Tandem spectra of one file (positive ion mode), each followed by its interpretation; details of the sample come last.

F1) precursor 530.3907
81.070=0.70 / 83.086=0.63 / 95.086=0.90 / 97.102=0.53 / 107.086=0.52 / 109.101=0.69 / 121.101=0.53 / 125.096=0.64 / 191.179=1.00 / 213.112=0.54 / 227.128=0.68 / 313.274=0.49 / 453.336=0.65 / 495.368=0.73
Small ions: 109.101 C8H13+, 107.086 C8H11+, 97.102 C7H13+, 95.086 C7H11+, 83.086 C6H11+, 81.070 C6H9+. Formula: undetermined. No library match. Retention time: 5.8 min.

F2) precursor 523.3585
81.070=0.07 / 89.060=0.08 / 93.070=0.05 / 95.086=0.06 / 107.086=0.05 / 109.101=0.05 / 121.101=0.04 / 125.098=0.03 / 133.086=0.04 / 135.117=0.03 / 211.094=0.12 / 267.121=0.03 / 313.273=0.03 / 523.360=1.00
Small ions: 135.117 C10H15+, 109.101 C8H13+, 107.086 C8H11+, 95.086 C7H11+, 93.070 C7H9+, 89.060 C4H9O2+, 81.070 C6H9+. Commonly read as 89.060 (polyethylene glycol unit), though other structures fit. Formula candidates: C28H52NaO7+ (score 0.09, explains 91%). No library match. Retention time: 5.8 min.

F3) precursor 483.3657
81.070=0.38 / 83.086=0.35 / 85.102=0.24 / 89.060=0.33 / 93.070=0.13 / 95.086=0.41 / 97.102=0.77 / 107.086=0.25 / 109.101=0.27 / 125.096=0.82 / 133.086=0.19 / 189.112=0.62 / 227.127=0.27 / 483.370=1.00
Best ion formula, uncertain: C28H51O6+. May be an in-source fragment. Retention time: 5.9 min.
Assigned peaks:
81.070 C6H9+
83.086 C6H11+
85.102 C6H13+
93.070 C7H9+
95.086 C7H11+
97.102 C7H13+
107.086 C8H11+
109.101 C8H13+
189.112 C9H17O4+
227.127 C12H19O4+
483.370 precursor

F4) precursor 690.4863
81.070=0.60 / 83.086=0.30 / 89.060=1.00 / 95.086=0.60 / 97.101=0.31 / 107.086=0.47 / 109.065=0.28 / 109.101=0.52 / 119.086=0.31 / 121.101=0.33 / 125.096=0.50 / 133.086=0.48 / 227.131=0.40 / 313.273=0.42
Small ions: 119.086 C9H11+, 109.101 C8H13+, 109.065 C7H9O+, 107.086 C8H11+, 97.101 C7H13+, 95.086 C7H11+, 89.060 C4H9O2+, 83.086 C6H11+, 81.070 C6H9+. Commonly read as 89.060 (polyethylene glycol unit), though other structures fit. Formula: undetermined. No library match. Retention time: 5.8 min.

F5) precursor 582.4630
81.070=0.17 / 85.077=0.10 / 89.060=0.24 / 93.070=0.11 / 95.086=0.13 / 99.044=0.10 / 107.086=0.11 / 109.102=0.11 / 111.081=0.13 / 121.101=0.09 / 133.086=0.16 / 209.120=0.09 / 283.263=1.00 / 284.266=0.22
Small ions: 111.081 C7H11O+, 109.102 C8H13+, 107.086 C8H11+, 99.044 C5H7O2+, 95.086 C7H11+, 93.070 C7H9+, 89.060 C4H9O2+, 85.077 C4H9N2+, 81.070 C6H9+. Commonly read as 89.060 (polyethylene glycol unit), though other structures fit. Formula: undetermined. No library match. Retention time: 5.8 min.

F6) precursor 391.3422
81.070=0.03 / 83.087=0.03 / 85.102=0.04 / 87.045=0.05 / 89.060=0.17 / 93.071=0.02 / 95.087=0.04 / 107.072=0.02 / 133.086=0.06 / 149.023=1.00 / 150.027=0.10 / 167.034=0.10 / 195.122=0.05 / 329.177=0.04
Composition C22H47O5+; not identified further. Retention time: 5.8 min.

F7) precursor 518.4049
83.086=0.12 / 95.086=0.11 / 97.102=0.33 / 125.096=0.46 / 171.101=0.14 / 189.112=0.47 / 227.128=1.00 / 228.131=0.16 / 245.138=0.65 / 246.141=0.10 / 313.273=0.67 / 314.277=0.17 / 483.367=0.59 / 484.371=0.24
Best ion formula, uncertain: C28H56NO7+. Retention time: 5.9 min.
Assigned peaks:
83.086 C6H11+
95.086 C7H11+
97.102 C7H13+
171.101 C9H15O3+
189.112 C9H17O4+
227.128 C12H19O4+
245.138 C12H21O5+
313.273 C19H37O3+
483.367 C28H51O6+ (loss of H2O + NH3)

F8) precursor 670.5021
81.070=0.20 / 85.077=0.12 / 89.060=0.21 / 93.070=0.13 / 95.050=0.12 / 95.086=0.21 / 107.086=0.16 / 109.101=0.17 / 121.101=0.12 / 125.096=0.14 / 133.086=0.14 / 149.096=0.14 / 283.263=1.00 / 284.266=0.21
Best ion formula, uncertain: C34H70NO11+. The selected precursor is its M+2 isotope peak. Retention time: 5.8 min.

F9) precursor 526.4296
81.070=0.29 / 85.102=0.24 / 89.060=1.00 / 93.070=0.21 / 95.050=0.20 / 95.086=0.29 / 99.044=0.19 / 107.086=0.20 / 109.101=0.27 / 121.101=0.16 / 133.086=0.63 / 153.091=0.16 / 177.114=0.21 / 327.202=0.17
Best ion formula, uncertain: C27H60NO8+. A better scan would help confirm this. Retention time: 5.8 min.
Assigned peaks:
81.070 C6H9+
85.102 C6H13+
93.070 C7H9+
95.050 C6H7O+
95.086 C7H11+
99.044 C5H7O2+
107.086 C8H11+
109.101 C8H13+
327.202 C14H31O8+ (loss of C13H29N)

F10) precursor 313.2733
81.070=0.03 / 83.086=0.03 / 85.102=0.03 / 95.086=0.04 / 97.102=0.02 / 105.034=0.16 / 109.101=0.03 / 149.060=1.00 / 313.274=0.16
Composition C19H37O3+; not identified further. Retention time: 5.8 min.

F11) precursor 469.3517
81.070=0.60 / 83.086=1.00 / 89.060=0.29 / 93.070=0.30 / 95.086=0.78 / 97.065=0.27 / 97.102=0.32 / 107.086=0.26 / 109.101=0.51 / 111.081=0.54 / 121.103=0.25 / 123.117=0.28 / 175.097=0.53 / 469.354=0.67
Best ion formula, uncertain: C27H49O6+. Retention time: 5.8 min.
Assigned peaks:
81.070 C6H9+
83.086 C6H11+
93.070 C7H9+
95.086 C7H11+
97.065 C6H9O+
97.102 C7H13+
107.086 C8H11+
109.101 C8H13+
111.081 C7H11O+
123.117 C9H15+
175.097 C8H15O4+
469.354 precursor

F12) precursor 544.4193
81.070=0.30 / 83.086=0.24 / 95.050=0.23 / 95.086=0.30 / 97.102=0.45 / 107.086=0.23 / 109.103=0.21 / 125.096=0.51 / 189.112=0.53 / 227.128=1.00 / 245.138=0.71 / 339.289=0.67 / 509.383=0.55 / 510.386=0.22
Best ion formula, uncertain: C30H58NO7+. Retention time: 5.9 min.
Assigned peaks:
81.070 C6H9+
83.086 C6H11+
95.050 C6H7O+
95.086 C7H11+
97.102 C7H13+
107.086 C8H11+
189.112 C9H17O4+
227.128 C12H19O4+
245.138 C12H21O5+
339.289 C21H39O3+
509.383 C30H53O6+ (loss of H2O + NH3)

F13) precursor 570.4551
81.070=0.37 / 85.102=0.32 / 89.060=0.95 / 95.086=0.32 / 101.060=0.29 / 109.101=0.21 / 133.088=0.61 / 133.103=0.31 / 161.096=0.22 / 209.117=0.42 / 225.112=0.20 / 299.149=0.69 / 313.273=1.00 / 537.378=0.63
Best ion formula, uncertain: C29H64NO9+. Retention time: 5.8 min.
Assigned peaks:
81.070 C6H9+
85.102 C6H13+
89.060 C4H9O2+
95.086 C7H11+
101.060 C5H9O2+
109.101 C8H13+
161.096 C11H13O+
209.117 C12H17O3+
225.112 C12H17O4+
313.273 C19H37O3+
Candidates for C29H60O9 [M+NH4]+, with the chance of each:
CCCCCCCCCCCCCOCCOCCOCCOCCOCCOCCOCCOCCO: 0.24
something else: 0.76

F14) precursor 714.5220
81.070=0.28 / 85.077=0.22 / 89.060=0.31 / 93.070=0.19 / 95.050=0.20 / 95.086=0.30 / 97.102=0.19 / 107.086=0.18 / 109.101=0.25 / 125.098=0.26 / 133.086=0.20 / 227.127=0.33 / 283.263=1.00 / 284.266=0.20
Small ions: 109.101 C8H13+, 107.086 C8H11+, 97.102 C7H13+, 95.086 C7H11+, 95.050 C6H7O+, 93.070 C7H9+, 89.060 C4H9O2+, 85.077 C4H9N2+, 81.070 C6H9+. Commonly read as 89.060 (polyethylene glycol unit), though other structures fit. Formula: undetermined. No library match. Retention time: 5.8 min.

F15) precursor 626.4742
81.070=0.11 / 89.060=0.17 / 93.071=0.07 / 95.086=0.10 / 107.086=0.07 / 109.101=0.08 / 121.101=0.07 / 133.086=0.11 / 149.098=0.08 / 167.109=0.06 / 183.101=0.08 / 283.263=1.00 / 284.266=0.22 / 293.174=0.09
Small ions: 109.101 C8H13+, 107.086 C8H11+, 95.086 C7H11+, 89.060 C4H9O2+, 81.070 C6H9+. Commonly read as 89.060 (polyethylene glycol unit), though other structures fit. Formula: undetermined. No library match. Retention time: 5.8 min.

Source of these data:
Listed for the study as a whole: Homo sapiens, environmental samples
Mass spectrometer: Orbitrap (Q-Exactive)
Study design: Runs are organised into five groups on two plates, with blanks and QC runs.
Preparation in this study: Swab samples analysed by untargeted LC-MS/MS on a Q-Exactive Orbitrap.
Material: swab
